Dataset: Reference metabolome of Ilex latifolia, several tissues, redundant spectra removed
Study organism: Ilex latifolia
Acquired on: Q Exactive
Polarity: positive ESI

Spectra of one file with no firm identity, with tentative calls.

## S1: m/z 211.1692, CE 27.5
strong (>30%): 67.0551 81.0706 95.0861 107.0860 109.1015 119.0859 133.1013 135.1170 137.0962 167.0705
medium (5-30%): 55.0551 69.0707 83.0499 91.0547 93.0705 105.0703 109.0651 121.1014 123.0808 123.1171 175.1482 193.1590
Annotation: C13H23O2+; most likely C13H22O2 as [M+H]+. No structure assigned. Estimated probability 0.80.
Fragment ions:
- 193.1590 C13H21O+
- 175.1482 C13H19+
- 137.0962 C9H13O+
- 135.1170 C10H15+
- 133.1013 C10H13+
- 123.1171 C9H15+
- 123.0808 C8H11O+
- 121.1014 C9H13+
- 109.1015 C8H13+
- 109.0651 C7H9O+
- 107.0860 C8H11+
- 105.0703 C8H9+
- 95.0861 C7H11+
- 93.0705 C7H9+
- 91.0547 C7H7+
- 83.0499 C5H7O+
- 81.0706 C6H9+
- 69.0707 C5H9+
- 67.0551 C5H7+
- 55.0551 C4H7+

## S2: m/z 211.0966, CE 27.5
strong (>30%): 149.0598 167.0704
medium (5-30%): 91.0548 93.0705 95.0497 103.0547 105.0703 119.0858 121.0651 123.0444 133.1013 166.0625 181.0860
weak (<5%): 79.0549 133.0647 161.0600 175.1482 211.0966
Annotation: Best ion formula, uncertain: C11H15O4+. The call may need more than this one scan. Estimated probability 0.84.
Fragment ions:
- 211.0966 precursor
- 181.0860 C10H13O3+
- 167.0704 C9H11O3+
- 161.0600 C10H9O2+
- 149.0598 C9H9O2+
- 133.1013 C10H13+
- 133.0647 C9H9O+
- 123.0444 C7H7O2+
- 121.0651 C8H9O+
- 119.0858 C9H11+
- 105.0703 C8H9+
- 103.0547 C8H7+
- 95.0497 C6H7O+
- 93.0705 C7H9+
- 91.0548 C7H7+
- 79.0549 C6H7+
Possible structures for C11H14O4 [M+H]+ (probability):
- 0.11 3-(4-hydroxy-3,5-dimethoxyphenyl)propanal, COc1cc(CCC=O)cc(OC)c1O
- 0.89 other

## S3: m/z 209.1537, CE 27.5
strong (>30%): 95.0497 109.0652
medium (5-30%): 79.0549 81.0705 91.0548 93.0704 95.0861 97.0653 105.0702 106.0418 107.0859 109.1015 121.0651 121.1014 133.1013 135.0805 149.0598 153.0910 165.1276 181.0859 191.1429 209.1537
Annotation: Best ion formula, uncertain: C13H21O2+. The call may need more than this one scan. Estimated probability 0.79.
Fragment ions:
- 209.1537 precursor
- 191.1429 C13H19O+
- 165.1276 C11H17O+
- 153.0910 C9H13O2+
- 135.0805 C9H11O+
- 133.1013 C10H13+
- 121.1014 C9H13+
- 121.0651 C8H9O+
- 109.1015 C8H13+
- 109.0652 C7H9O+
- 107.0859 C8H11+
- 106.0418 C7H6O+•
- 105.0702 C8H9+
- 97.0653 C6H9O+
- 95.0861 C7H11+
- 95.0497 C6H7O+
- 93.0704 C7H9+
- 91.0548 C7H7+
- 81.0705 C6H9+
- 79.0549 C6H7+

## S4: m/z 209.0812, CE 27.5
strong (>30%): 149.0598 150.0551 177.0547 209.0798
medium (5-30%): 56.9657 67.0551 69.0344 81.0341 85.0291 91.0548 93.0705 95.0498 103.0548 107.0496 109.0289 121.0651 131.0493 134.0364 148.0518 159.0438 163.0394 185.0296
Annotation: Composition C11H13O4+; not identified further. Estimated probability 1.00.
Fragment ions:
- 209.0798 precursor
- 177.0547 C10H9O3+
- 163.0394 C9H7O3+
- 159.0438 C10H7O2+
- 149.0598 C9H9O2+
- 148.0518 C9H8O2+•
- 131.0493 C9H7O+
- 121.0651 C8H9O+
- 109.0289 C6H5O2+
- 107.0496 C7H7O+
- 103.0548 C8H7+
- 95.0498 C6H7O+
- 93.0705 C7H9+
- 91.0548 C7H7+
- 85.0291 C4H5O2+
- 81.0341 C5H5O+
- 69.0344 C4H5O+
- 67.0551 C5H7+
Possible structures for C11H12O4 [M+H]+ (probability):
- 0.17 Sinapaldehyde, COc1cc(C=CC=O)cc(OC)c1O
- 0.06 Methyl ferulate, COC(=O)C=Cc1ccc(O)c(OC)c1
- 0.77 other

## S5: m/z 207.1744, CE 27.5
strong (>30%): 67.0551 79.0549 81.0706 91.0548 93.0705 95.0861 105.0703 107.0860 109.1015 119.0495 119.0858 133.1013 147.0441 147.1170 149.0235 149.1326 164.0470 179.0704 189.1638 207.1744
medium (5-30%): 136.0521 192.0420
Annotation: C14H23O+; most likely C14H22O as [M+H]+. No structure assigned. Estimated probability 0.81.
Fragment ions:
- 207.1744 precursor
- 189.1638 C14H21+
- 149.1326 C11H17+
- 147.1170 C11H15+
- 133.1013 C10H13+
- 119.0858 C9H11+
- 109.1015 C8H13+
- 107.0860 C8H11+
- 105.0703 C8H9+
- 95.0861 C7H11+
- 93.0705 C7H9+
- 91.0548 C7H7+
- 81.0706 C6H9+
- 79.0549 C6H7+
- 67.0551 C5H7+

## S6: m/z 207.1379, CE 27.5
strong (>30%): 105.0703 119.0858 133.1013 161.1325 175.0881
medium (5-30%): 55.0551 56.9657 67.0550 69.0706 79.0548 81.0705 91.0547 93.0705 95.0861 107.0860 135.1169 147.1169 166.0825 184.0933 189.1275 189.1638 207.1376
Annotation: C13H19O2+; most likely C13H18O2 as [M+H]+. No structure assigned. Estimated probability 0.84.
Fragment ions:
- 207.1376 precursor
- 189.1275 C13H17O+
- 161.1325 C12H17+
- 147.1169 C11H15+
- 135.1169 C10H15+
- 133.1013 C10H13+
- 119.0858 C9H11+
- 107.0860 C8H11+
- 105.0703 C8H9+
- 95.0861 C7H11+
- 93.0705 C7H9+
- 91.0547 C7H7+
- 81.0705 C6H9+
- 79.0548 C6H7+
- 69.0706 C5H9+
- 67.0550 C5H7+
- 55.0551 C4H7+
Possible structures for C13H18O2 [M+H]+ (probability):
- 0.07 1,12-dimethyl-10-oxatricyclo[7.2.1.02,7]dodec-7-en-11-one, CC1C2C=C3CCCCC3C1(C)C(=O)O2
- 0.04 C=C1CCC2C(C)CCC3C(=O)OC1C32
- 0.89 other

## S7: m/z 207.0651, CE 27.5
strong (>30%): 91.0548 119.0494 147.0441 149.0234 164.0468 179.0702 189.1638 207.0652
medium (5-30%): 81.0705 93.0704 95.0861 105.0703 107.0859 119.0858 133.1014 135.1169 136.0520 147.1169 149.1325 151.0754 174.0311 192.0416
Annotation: C11H11O4+; most likely C11H10O4 as [M+H]+. No structure assigned. Estimated probability 0.72.
Fragment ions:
- 207.0652 precursor
- 192.0416 C10H8O4+•
- 179.0702 C10H11O3+
- 174.0311 C10H6O3+•
- 164.0468 C9H8O3+•
- 151.0754 C9H11O2+
- 149.0234 C8H5O3+
- 147.0441 C9H7O2+
- 136.0520 C8H8O2+•
- 119.0858 C9H11+
- 119.0494 C8H7O+
- 107.0859 C8H11+
- 105.0703 C8H9+
- 93.0704 C7H9+
- 91.0548 C7H7+
Possible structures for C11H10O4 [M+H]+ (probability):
- 0.07 4,6-dimethoxy-1-benzofuran-5-carbaldehyde, COc1cc2occc2c(OC)c1C=O
- 0.06 5,6-dimethoxy-1-benzofuran-7-carbaldehyde, COc1cc2ccoc2c(C=O)c1OC
- 0.05 4,6-dimethoxy-1-benzofuran-7-carbaldehyde, COc1cc(OC)c2ccoc2c1C=O
- 0.82 other

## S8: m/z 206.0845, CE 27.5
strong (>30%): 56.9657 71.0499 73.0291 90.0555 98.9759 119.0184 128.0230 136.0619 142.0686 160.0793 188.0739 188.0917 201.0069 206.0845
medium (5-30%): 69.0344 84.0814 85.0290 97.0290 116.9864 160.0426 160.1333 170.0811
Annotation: Best ion formula, uncertain: C8H16NO3S+. Estimated probability 0.59.
Fragment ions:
- 206.0845 precursor
- 188.0739 C8H14NO2S+
- 170.0811 C8H12NO3+
- 160.0793 C7H14NOS+
- 160.0426 C6H10NO2S+
- 142.0686 C7H12NS+
- 97.0290 C5H5O2+
- 90.0555 C3H8NO2+
- 85.0290 C4H5O2+
- 84.0814 C5H10N+
- 73.0291 C3H5O2+
- 71.0499 C4H7O+
- 69.0344 C4H5O+
Possible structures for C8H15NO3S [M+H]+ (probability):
- 0.06 tizabrin, CC1C[S+]([O-])C(C)(C)C(C(=O)O)N1
- 0.04 CC1NC(=S)C(C(O)O)C(O)C1C
- 0.90 other

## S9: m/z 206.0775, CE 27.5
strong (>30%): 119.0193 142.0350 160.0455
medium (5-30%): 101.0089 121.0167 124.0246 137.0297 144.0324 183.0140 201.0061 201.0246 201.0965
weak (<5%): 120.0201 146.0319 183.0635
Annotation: Reads as magnesium adduct ion (MgC8H12N3O2+). Estimated probability 0.63.

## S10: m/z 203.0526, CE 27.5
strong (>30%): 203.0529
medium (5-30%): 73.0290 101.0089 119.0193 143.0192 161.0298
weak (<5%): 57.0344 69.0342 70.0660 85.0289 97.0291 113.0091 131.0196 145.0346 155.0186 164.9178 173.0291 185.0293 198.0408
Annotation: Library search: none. No confident formula. Small ions: 73.0290 C3H5O2+.

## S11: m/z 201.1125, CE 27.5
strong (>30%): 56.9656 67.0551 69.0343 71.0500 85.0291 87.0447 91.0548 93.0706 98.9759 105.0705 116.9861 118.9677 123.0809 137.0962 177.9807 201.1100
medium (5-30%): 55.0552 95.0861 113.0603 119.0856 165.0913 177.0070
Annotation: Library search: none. No confident formula. Precursor loses 2 H2O to 165.0913, CH2O2 + H2O to 137.0962, C6H10O4 to 55.0552. Small ions: 137.0962 C9H13O+, 123.0809 C8H11O+, 113.0603 C6H9O2+, 95.0861 C7H11+, 87.0447 C4H7O2+.

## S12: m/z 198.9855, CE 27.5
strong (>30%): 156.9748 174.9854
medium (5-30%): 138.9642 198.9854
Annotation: Reads as inorganic or metal-containing ion. Estimated probability 0.80.

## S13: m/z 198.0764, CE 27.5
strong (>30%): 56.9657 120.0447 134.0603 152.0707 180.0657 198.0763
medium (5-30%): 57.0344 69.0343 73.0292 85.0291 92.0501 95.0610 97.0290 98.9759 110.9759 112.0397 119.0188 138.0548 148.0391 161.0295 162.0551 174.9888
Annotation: C9H12NO4+; most likely C9H11NO4 as [M+H]+. No structure assigned. Estimated probability 0.84.
Fragment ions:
- 198.0763 precursor
- 180.0657 C9H10NO3+
- 162.0551 C9H8NO2+
- 152.0707 C8H10NO2+
- 148.0391 C8H6NO2+
- 138.0548 C7H8NO2+
- 134.0603 C8H8NO+
- 120.0447 C7H6NO+
- 112.0397 C5H6NO2+
- 97.0290 C5H5O2+
- 92.0501 C6H6N+
- 85.0291 C4H5O2+
- 73.0292 C3H5O2+
- 69.0343 C4H5O+
- 57.0344 C3H5O+
Possible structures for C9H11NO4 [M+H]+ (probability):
- 0.28 3-hydroxy-2-(4-hydroxyanilino)propanoic acid, O=C(O)C(CO)Nc1ccc(O)cc1
- 0.03 dopa, NC(Cc1ccc(O)c(O)c1)C(=O)O
- 0.69 other

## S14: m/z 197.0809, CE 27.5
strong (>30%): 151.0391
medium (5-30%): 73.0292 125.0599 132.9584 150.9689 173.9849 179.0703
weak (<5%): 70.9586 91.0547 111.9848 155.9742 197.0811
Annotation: Tentatively beta-Hydroxypropiovanillone, COc1cc(C(=O)CCO)ccc1O (C10H12O4, [M+H]+). Estimated probability 0.62.
Fragment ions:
- 197.0811 precursor
- 179.0703 C10H11O3+
- 151.0391 C8H7O3+
- 125.0599 C7H9O2+
- 91.0547 C7H7+
- 73.0292 C3H5O2+
Possible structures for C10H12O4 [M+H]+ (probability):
- 0.62 beta-Hydroxypropiovanillone, COc1cc(C(=O)CCO)ccc1O
- 0.38 other

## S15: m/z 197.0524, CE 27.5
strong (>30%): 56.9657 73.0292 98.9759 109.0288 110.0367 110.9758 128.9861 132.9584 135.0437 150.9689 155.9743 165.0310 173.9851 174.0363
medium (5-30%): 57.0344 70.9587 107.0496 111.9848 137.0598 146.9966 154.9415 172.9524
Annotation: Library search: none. No confident formula.

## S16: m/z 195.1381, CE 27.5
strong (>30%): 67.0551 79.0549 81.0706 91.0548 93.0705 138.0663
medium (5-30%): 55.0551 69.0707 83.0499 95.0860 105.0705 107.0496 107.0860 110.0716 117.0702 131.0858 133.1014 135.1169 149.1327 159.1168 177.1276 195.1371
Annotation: Composition C12H19O2+; not identified further. Estimated probability 1.00.
Fragment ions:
- 195.1371 precursor
- 177.1276 C12H17O+
- 159.1168 C12H15+
- 149.1327 C11H17+
- 135.1169 C10H15+
- 133.1014 C10H13+
- 131.0858 C10H11+
- 117.0702 C9H9+
- 107.0860 C8H11+
- 107.0496 C7H7O+
- 105.0705 C8H9+
- 95.0860 C7H11+
- 93.0705 C7H9+
- 91.0548 C7H7+
- 83.0499 C5H7O+
- 81.0706 C6H9+
- 79.0549 C6H7+
- 69.0707 C5H9+
- 67.0551 C5H7+
- 55.0551 C4H7+

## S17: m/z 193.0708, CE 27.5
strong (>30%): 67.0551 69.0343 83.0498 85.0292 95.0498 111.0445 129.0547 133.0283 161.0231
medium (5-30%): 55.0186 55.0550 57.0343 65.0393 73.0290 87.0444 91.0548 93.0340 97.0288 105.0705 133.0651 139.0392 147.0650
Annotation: Likely Quinic acid, O=C(O)C1(O)CC(O)C(O)C(O)C1 (C7H12O6, [M+H]+). Estimated probability 0.70.
Fragment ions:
- 147.0650 C6H11O4+
- 139.0392 C7H7O3+
- 129.0547 C6H9O3+
- 111.0445 C6H7O2+
- 97.0288 C5H5O2+
- 95.0498 C6H7O+
- 93.0340 C6H5O+
- 87.0444 C4H7O2+
- 85.0292 C4H5O2+
- 83.0498 C5H7O+
- 73.0290 C3H5O2+
- 69.0343 C4H5O+
- 67.0551 C5H7+
- 65.0393 C5H5+
- 57.0343 C3H5O+
- 55.0550 C4H7+
- 55.0186 C3H3O+
Possible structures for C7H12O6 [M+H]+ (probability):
- 0.70 Quinic acid, O=C(O)C1(O)CC(O)C(O)C(O)C1
- 0.30 other

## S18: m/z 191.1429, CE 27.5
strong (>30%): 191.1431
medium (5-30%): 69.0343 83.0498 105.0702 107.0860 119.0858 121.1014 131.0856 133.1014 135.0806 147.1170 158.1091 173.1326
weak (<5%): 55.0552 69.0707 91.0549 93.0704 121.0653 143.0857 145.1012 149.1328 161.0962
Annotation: C13H19O+; most likely C13H18O as [M+H]+. No structure assigned. Estimated probability 0.74.
Fragment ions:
- 191.1431 precursor
- 173.1326 C13H17+
- 161.0962 C11H13O+
- 158.1091 C12H14+•
- 149.1328 C11H17+
- 147.1170 C11H15+
- 145.1012 C11H13+
- 143.0857 C11H11+
- 135.0806 C9H11O+
- 133.1014 C10H13+
- 131.0856 C10H11+
- 121.1014 C9H13+
- 121.0653 C8H9O+
- 119.0858 C9H11+
- 107.0860 C8H11+
- 105.0702 C8H9+
- 93.0704 C7H9+
- 91.0549 C7H7+
- 83.0498 C5H7O+
- 69.0707 C5H9+
- 69.0343 C4H5O+
- 55.0552 C4H7+
Possible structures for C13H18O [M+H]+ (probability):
- 0.17 Damascenone, CC=CC(=O)C1=C(C)C=CCC1(C)C
- 0.14 4-[(E)-but-2-enylidene]-3,5,5-trimethylcyclohex-2-en-1-one, CC=CC=C1C(C)=CC(=O)CC1(C)C
- 0.05 4,8,8a-trimethyl-1,4a,5,6-tetrahydronaphthalen-2-one, CC1=CC(=O)CC2(C)C(C)=CCCC12
- 0.64 other

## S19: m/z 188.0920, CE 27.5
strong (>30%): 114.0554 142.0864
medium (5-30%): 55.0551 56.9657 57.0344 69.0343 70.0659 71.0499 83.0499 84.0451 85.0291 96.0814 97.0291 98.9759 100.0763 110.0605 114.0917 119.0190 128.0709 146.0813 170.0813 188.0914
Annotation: C8H14NO4+; most likely C8H13NO4 as [M+H]+. No structure assigned. Estimated probability 0.78.
Fragment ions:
- 188.0914 precursor
- 170.0813 C8H12NO3+
- 146.0813 C6H12NO3+
- 142.0864 C7H12NO2+
- 128.0709 C6H10NO2+
- 114.0917 C6H12NO+
- 114.0554 C5H8NO2+
- 110.0605 C6H8NO+
- 100.0763 C5H10NO+
- 97.0291 C5H5O2+
- 96.0814 C6H10N+
- 85.0291 C4H5O2+
- 84.0451 C4H6NO+
- 83.0499 C5H7O+
- 71.0499 C4H7O+
- 70.0659 C4H8N+
- 69.0343 C4H5O+
- 57.0344 C3H5O+
- 55.0551 C4H7+

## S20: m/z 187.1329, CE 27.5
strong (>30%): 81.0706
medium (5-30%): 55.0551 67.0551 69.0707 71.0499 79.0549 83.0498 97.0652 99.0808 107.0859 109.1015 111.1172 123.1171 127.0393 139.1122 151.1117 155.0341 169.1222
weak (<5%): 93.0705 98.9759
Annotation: C10H19O3+; most likely C10H18O3 as [M+H]+. No structure assigned. Estimated probability 0.81.
Fragment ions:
- 169.1222 C10H17O2+
- 151.1117 C10H15O+
- 139.1122 C9H15O+
- 123.1171 C9H15+
- 111.1172 C8H15+
- 109.1015 C8H13+
- 107.0859 C8H11+
- 99.0808 C6H11O+
- 97.0652 C6H9O+
- 93.0705 C7H9+
- 83.0498 C5H7O+
- 81.0706 C6H9+
- 79.0549 C6H7+
- 71.0499 C4H7O+
- 69.0707 C5H9+
- 67.0551 C5H7+
- 55.0551 C4H7+

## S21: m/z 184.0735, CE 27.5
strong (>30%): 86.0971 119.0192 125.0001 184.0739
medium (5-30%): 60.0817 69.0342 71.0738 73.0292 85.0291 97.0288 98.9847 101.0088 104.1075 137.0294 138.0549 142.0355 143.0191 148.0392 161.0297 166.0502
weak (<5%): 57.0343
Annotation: Likely Phosphocholine, C[N+](C)(C)CCOP(=O)([O-])O (C5H15NO4P, [M]+). Estimated probability 0.89.
Fragment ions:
- 184.0739 precursor
- 125.0001 C2H6O4P+
- 104.1075 C5H14NO+ choline
- 98.9847 H4O4P+
- 86.0971 C5H12N+
- 69.0342 C4H5O+
- 60.0817 C3H10N+ protonated trimethylamine
- 57.0343 C3H5O+
Possible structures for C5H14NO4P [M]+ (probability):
- 0.89 Phosphocholine, C[N+](C)(C)CCOP(=O)([O-])O
- 0.11 other

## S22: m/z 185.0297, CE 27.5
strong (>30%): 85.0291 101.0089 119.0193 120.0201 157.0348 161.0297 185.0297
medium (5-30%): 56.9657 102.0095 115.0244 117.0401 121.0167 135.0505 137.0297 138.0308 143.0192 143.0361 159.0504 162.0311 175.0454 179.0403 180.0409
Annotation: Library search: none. No confident formula. Precursor loses CO to 157.0348, C2H2O to 143.0192.
